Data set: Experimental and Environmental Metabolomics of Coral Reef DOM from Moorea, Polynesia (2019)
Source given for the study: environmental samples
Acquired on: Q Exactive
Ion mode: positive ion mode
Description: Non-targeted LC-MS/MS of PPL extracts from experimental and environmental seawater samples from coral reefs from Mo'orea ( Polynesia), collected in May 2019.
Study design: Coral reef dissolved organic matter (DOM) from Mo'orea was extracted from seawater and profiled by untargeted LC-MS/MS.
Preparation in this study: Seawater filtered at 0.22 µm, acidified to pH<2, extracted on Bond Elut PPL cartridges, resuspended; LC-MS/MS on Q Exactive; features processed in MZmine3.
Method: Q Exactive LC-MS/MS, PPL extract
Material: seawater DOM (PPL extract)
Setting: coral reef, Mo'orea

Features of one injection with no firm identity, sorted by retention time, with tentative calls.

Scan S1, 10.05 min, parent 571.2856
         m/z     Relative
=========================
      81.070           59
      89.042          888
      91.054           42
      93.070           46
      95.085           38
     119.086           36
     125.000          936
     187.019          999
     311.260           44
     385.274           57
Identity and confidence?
By mass alone: 81.070 C6H9+. Candidate ion formulas, none certain: C29H48O7PS+ (94% of fragment height). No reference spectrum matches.

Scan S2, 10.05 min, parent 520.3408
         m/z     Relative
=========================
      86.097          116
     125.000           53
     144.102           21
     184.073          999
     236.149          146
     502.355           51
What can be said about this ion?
Probably LPC 18:2, C26H50NO7P, as [M+H]+.
Peak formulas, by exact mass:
86.097 C5H12N+
125.000 C2H6O4P+
184.073 C5H15NO4P+

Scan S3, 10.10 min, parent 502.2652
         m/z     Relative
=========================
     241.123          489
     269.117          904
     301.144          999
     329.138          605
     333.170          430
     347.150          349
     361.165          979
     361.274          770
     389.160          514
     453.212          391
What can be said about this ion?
C24H40NO10+; most likely C24H36O10 as [M+NH4]+. No structure assigned. Likely class: Carboxylic acids and derivatives.
Peak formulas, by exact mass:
241.123 C16H17O2+
269.117 C17H17O3+
361.274 C23H37O3+
389.160 C21H25O7+
453.212 C23H33O9+ (loss of CH7NO)

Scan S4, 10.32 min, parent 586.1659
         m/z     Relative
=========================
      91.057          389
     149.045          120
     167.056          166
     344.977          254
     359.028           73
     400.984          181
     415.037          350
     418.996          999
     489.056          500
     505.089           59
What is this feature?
By mass alone: 149.045 C5H9O5+. No formula scored well. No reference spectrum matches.

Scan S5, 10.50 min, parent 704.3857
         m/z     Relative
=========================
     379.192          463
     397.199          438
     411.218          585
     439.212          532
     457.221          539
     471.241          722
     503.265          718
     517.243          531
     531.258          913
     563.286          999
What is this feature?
No formula scored well. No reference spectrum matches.

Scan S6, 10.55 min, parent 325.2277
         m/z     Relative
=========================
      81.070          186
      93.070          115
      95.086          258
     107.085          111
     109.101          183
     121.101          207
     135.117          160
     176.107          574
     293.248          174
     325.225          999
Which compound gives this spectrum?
Candidate ion formulas, none certain: C21H29N2O+ (79% of fragment height). If C21H29N2O+: fragments: 176.107 C11H14NO+, 135.117 C10H15+, 121.101 C9H13+, 109.101 C8H13+, 107.085 C8H11+, 95.086 C7H11+, 93.070 C7H9+, 81.070 C6H9+. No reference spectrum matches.

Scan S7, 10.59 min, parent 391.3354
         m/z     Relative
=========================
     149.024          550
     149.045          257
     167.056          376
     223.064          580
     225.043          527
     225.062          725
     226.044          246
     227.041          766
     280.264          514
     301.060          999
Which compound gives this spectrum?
By mass alone: 149.045 C5H9O5+. No formula scored well. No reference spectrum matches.

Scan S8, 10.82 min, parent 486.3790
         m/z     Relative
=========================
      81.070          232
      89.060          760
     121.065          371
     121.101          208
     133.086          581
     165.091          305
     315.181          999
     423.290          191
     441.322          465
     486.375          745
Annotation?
Neutral losses: C2H7N to 441.322. Candidate ion formulas, none certain: C27H52NO6+ (91% of fragment height). If C27H52NO6+: peaks explained: 441.322 C25H45O6+, 315.181 C16H27O6+, 165.091 C10H13O2+, 121.101 C9H13+, 121.065 C8H9O+, 81.070 C6H9+. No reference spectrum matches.

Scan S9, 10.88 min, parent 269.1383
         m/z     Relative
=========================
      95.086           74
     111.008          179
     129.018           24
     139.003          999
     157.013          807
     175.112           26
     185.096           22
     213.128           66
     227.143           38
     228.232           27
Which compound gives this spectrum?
Tentative composition C14H21O5+.
Peak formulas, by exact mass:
95.086 C7H11+
111.008 C5H3O3+
157.013 C6H5O5+

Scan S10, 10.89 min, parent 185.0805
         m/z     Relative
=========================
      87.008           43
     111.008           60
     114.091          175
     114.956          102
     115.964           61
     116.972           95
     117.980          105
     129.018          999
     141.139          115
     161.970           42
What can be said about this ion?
C9H13O4+; most likely C9H12O4 as [M+H]+. No structure assigned. This scan alone may not settle the call.
Peak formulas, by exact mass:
87.008 C3H3O3+ (loss of C6H10O)
111.008 C5H3O3+ (loss of C4H10O)
129.018 C5H5O4+ (loss of C4H8)

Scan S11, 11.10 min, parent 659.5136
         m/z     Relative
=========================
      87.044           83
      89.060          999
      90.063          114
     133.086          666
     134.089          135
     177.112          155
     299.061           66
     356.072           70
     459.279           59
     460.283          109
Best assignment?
C33H72NO11+; most likely C33H68O11 as [M+NH4]+. No structure assigned. The selected precursor is its M+1 isotope peak.

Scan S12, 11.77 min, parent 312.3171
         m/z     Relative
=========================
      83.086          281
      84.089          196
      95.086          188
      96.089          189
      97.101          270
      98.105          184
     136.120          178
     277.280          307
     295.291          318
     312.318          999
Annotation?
Neutral losses: NH3 to 295.291, H2O + NH3 to 277.280. By mass alone: 97.101 C7H13+, 95.086 C7H11+, 83.086 C6H11+. No formula scored well. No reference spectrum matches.
